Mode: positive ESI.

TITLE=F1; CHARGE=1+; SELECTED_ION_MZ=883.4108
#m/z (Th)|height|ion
98.061|10|C5H8NO+
115.087|25|C5H11N2O+
137.060|27|C8H9O2+
161.060|2|
175.039|6|C10H7O3+
177.055|4|C10H9O3+
179.070|6|C10H11O3+
187.039|10|C11H7O3+
205.050|2|
249.160|5|C14H21N2O2+
250.144|24|C14H20NO3+
267.170|12|C14H23N2O3+
291.065|3|
293.150|26|C15H21N2O4+
295.097|4|
308.068|100|C16H10N3O4+
319.060|11|C19H11O5+
323.092|4|
325.108|5|C19H17O5+
351.087|52|C20H15O6+
422.160|36|C24H24NO6+
427.267|2|
439.187|34|C24H27N2O6+
591.270|3|
617.250|40|C34H37N2O9+
883.417|11|C48H59N4O12+ precursor
Annotation: Best ion formula, uncertain: C48H59N4O12+. Retention time: 6.3 min.

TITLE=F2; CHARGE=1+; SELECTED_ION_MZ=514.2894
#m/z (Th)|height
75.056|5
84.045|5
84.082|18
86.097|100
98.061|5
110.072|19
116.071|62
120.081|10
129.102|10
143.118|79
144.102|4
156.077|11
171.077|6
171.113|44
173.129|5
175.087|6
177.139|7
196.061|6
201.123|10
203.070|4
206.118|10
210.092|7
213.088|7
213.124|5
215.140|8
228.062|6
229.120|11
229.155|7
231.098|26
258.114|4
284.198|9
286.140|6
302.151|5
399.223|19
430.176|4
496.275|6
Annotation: Low-mass fragments fit 171.113 C8H15N2O2+, 156.077 C6H10N3O2+, 143.118 C7H15N2O+, 129.102 C6H13N2O+, 120.081 C8H10N+, 116.071 C5H10NO2+, 110.072 C5H8N3+, 86.097 C5H12N+, 84.082 C5H10N+, 84.045 C4H6NO+, 75.056 C2H7N2O+. Possible markers: 110.072 (histidine immonium), 86.097 (leucine or isoleucine immonium), 84.082 (lysine or pipecolate immonium). Formula: undetermined. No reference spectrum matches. Retention time: 4.0 min.

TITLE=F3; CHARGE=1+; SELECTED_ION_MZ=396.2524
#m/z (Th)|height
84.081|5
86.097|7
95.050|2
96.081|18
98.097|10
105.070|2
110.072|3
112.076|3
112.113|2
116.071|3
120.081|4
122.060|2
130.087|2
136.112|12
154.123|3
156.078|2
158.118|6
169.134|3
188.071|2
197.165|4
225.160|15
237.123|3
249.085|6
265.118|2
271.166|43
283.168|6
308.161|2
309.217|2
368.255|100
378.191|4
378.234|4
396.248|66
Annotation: Low-mass fragments fit 136.112 C9H14N+, 98.097 C6H12N+, 96.081 C6H10N+, 86.097 C5H12N+, 84.081 C5H10N+. Formula: undetermined. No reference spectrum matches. Retention time: 4.4 min.

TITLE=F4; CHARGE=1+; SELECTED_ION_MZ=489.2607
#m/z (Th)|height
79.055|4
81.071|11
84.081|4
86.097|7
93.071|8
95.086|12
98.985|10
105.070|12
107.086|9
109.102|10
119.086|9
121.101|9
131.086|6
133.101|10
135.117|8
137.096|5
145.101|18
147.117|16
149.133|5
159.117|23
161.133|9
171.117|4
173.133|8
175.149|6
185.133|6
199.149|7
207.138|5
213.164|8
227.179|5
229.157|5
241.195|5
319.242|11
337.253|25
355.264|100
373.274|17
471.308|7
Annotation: Best ion formula, uncertain: C24H42O8P+. Retention time: 6.0 min.

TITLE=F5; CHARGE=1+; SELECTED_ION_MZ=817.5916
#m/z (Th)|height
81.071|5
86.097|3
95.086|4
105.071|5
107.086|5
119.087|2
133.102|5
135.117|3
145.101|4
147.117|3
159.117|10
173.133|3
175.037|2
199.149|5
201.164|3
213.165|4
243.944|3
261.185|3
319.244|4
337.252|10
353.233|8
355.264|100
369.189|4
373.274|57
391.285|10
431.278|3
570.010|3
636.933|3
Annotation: Low-mass fragments fit 159.117 C12H15+, 107.086 C8H11+, 81.071 C6H9+. Formula: undetermined. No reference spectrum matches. Retention time: 7.0 min.

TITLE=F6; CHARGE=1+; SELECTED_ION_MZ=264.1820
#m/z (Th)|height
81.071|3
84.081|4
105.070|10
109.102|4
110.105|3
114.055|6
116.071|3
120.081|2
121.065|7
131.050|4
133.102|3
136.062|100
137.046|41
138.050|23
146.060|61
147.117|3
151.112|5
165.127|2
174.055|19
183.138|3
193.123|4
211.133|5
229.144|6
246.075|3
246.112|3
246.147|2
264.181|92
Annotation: Low-mass fragments fit 137.046 C5H5N4O+, 136.062 C5H6N5+. Possible markers: 136.062 (protonated adenine). Tentative formulas, best first: C13H22N5O+ 0.36. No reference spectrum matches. Retention time: 4.4 min.

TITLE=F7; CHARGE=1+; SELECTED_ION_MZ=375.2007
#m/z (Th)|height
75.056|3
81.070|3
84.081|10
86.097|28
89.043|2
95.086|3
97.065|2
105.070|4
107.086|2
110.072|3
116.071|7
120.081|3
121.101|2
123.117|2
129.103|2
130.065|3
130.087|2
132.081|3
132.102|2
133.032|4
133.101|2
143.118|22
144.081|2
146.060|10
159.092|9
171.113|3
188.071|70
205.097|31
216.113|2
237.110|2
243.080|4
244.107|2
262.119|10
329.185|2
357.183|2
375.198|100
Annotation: Low-mass fragments fit 159.092 C10H11N2+, 143.118 C7H15N2O+, 116.071 C5H10NO2+, 105.070 C8H9+, 86.097 C5H12N+, 84.081 C5H10N+. Possible markers: 86.097 (leucine or isoleucine immonium). Formula: undetermined. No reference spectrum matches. Retention time: 4.2 min.

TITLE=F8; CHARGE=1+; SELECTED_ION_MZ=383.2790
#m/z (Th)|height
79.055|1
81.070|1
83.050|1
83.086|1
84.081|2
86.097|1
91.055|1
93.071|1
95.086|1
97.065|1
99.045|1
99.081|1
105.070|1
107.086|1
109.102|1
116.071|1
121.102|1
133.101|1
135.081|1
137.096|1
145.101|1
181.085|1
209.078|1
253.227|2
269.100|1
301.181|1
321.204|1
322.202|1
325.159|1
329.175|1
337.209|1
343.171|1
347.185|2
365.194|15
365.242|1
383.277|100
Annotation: Low-mass fragments fit 145.101 C11H13+, 137.096 C9H13O+, 133.101 C10H13+, 116.071 C5H10NO2+, 107.086 C8H11+, 105.070 C8H9+, 99.045 C5H7O2+, 95.086 C7H11+, 93.071 C7H9+, 86.097 C5H12N+, 84.081 C5H10N+. Possible markers: 84.081 (lysine or pipecolate immonium). Formula: undetermined. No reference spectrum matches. Retention time: 5.3 min.

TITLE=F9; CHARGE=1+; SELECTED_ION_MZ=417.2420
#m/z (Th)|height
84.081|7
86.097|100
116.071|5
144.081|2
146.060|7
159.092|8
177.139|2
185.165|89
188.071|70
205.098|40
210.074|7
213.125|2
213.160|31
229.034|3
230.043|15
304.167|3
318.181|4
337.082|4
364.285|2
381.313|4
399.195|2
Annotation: Low-mass fragments fit 159.092 C10H11N2+, 86.097 C5H12N+, 84.081 C5H10N+. Possible markers: 86.097 (leucine or isoleucine immonium). Tentative formulas, best first: C20H37N2O5S+ 0.24. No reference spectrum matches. Retention time: 4.5 min.

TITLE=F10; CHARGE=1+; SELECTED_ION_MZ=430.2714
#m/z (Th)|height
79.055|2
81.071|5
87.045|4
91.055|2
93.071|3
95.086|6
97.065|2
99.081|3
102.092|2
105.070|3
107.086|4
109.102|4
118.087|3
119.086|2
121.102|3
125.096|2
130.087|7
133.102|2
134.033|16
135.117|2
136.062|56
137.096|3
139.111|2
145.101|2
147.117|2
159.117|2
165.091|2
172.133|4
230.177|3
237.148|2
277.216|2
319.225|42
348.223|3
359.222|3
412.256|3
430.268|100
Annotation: Low-mass fragments fit 137.096 C9H13O+, 136.062 C5H6N5+, 130.087 C6H12NO2+, 121.102 C9H13+, 118.087 C5H12NO2+, 109.102 C8H13+, 107.086 C8H11+, 95.086 C7H11+, 93.071 C7H9+, 87.045 C4H7O2+, 81.071 C6H9+. Possible markers: 136.062 (protonated adenine). Formula: undetermined. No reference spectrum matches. Retention time: 7.1 min.

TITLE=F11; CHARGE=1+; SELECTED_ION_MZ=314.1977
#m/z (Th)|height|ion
81.034|2|C5H5O+
82.066|3|C5H8N+
84.081|7|C5H10N+
86.097|6|C5H12N+
89.043|3|
95.086|2|C7H11+
98.061|2|C5H8NO+
99.045|14|C5H7O2+
105.070|5|C8H9+
107.086|2|C8H11+
110.061|2|C6H8NO+
116.071|4|C5H10NO2+
120.082|3|C8H10N+
131.071|3|C6H11O3+
136.077|2|C8H10NO+
146.061|3|C9H8NO+
152.107|7|C9H14NO+
154.087|4|C8H12NO2+
155.090|2|
166.123|7|C10H16NO+
168.102|12|C9H14NO2+
168.140|3|C10H18NO+
169.106|17|
180.138|5|C11H18NO+
181.142|5|
184.134|2|C10H18NO2+
208.133|4|C12H18NO2+
209.137|7|
223.153|2|
254.176|22|C14H24NO3+
264.161|3|C15H22NO3+
278.139|2|
278.177|2|C16H24NO3+
282.169|4|
296.187|10|C16H26NO4+
314.197|100|C16H28NO5+ precursor
Annotation: Best ion formula, uncertain: C16H28NO5+. A better scan would help confirm this. Retention time: 4.4 min.

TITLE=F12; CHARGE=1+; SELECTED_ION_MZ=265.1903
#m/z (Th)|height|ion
81.071|5|C6H9+
82.066|5|C5H8N+
91.055|4|C7H7+
93.071|5|C7H9+
94.029|13|C5H4NO+
103.076|6|C5H11O2+
105.071|6|C8H9+
107.050|5|C7H7O+
109.065|5|C7H9O+
111.045|11|C6H7O2+
120.081|16|C8H10N+
121.065|24|C8H9O+
126.128|4|C8H16N+
128.071|11|C6H10NO2+
131.071|25|
131.085|4|C10H11+
132.081|5|C9H10N+
135.044|4|C8H7O2+
137.060|6|C8H9O2+
145.076|20|C9H9N2+
149.096|6|C10H13O+
150.092|10|C9H12NO+
154.160|5|C10H20N+
156.139|11|C9H18NO+
160.076|6|
177.103|4|C10H13N2O+
178.087|9|C10H12NO2+
180.139|4|C11H18NO+
198.149|23|C11H20NO2+
201.127|4|C14H17O+
212.136|4|
229.123|4|
229.171|8|C15H21N2+
247.133|12|
247.181|18|C15H23N2O+
265.191|100|C15H25N2O2+ precursor
Annotation: Best ion formula, uncertain: C15H25N2O2+. A better scan would help confirm this. Retention time: 4.1 min.

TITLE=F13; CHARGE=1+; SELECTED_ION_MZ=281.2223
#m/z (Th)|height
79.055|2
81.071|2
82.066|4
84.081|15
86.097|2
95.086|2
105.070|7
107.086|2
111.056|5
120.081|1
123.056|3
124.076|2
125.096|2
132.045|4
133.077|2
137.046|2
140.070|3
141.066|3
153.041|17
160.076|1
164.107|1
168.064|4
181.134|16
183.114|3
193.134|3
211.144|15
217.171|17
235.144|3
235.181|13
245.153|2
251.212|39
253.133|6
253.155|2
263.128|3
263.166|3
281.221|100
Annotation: Precursor loses CH2O to 251.212, C2H6O to 235.181. Low-mass fragments fit 141.066 C6H9N2O2+, 123.056 C6H7N2O+, 111.056 C5H7N2O+, 105.070 C8H9+, 95.086 C7H11+, 84.081 C5H10N+, 82.066 C5H8N+. Possible markers: 84.081 (lysine or pipecolate immonium). Formula: undetermined. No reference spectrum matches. Retention time: 4.7 min.

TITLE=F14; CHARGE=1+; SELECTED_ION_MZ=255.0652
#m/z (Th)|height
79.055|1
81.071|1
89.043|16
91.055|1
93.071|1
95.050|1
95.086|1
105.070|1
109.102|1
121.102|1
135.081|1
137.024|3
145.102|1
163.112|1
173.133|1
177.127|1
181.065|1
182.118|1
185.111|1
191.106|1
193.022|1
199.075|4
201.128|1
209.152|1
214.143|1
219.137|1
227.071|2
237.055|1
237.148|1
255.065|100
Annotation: Best ion formula, uncertain: C15H11O4+. Retention time: 5.2 min.

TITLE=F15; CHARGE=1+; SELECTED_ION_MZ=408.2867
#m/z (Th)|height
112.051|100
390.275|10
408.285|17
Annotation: Tentative formulas, best first: C22H38N3O4+ 0.85. If right, neutral C22H37N3O4, [M+H]+. Assuming C22H38N3O4+: peaks explained: 390.275 C22H36N3O3+, 112.051 C4H6N3O+. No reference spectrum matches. Retention time: 7.0 min.

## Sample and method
Sample origin: Mus musculus
Instrument: Q Exactive
Preparation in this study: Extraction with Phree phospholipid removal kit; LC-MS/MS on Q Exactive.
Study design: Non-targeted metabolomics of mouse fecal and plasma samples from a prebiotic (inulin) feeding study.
Sample metadata: treatment: inulin prebiotic; material: feces; extract: Phree phospholipid removal kit
Project: Plasma and Fecal Samples
MassIVE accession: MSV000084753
